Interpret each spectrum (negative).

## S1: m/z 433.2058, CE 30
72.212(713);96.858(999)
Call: Tentative composition C20H33O10-. This scan alone may not settle the call. Much of the strong signal is not assigned to this ion.

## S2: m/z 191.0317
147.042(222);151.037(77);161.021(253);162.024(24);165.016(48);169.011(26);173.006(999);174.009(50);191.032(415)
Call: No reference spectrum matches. No confident formula. Precursor loses CH2O to 161.021, CO2 to 147.042.

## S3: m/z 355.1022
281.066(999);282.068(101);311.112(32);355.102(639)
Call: Tentative composition C16H19O9-. (p = 0.70).
Peak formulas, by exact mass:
- m/z 281.066 C13H13O7- (loss of C3H6O2)
- m/z 355.102 C16H19O9- precursor

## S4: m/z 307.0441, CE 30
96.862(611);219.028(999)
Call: Tentative composition C14H11O8-. This scan alone may not settle the call. (p = 0.79).
Peak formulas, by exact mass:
- m/z 219.028 C11H7O5- (loss of C3H4O3)

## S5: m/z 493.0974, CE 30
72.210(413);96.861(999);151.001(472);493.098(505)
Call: Tentative composition C22H21O13-. This scan alone may not settle the call. Much of the strong signal is not assigned to this ion.

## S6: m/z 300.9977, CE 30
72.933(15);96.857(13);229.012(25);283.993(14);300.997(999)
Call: [M-H]- of C14H6O8; a weak lead is Ellagic acid, O=c1oc2c(O)c(O)cc3c(=O)oc4c(O)c(O)cc1c4c23 or something close to it. (p = 0.63).
Possible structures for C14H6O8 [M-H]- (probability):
- Ellagic acid, O=c1oc2c(O)c(O)cc3c(=O)oc4c(O)c(O)cc1c4c23: 41%
- O=c1oc2c(O)c(O)c(O)c3c(=O)oc4cc(O)cc1c4c23: 8%
- O=c1oc2c(O)cc3c(O)c(=O)oc4c(O)cc(c1O)c2c34: 8%
- O=c1oc2cc(O)c(O)c3c(=O)oc4c(O)c(O)cc1c4c23 (in silico): 4%
- not listed: 39%

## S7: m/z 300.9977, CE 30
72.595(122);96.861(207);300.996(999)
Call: Ion formula C14H5O8-; adduct and structure open. This scan alone may not settle the call.

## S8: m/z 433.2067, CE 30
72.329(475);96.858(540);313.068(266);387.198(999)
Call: Tentative composition C20H33O10-. Much of the strong signal is not assigned to this ion.
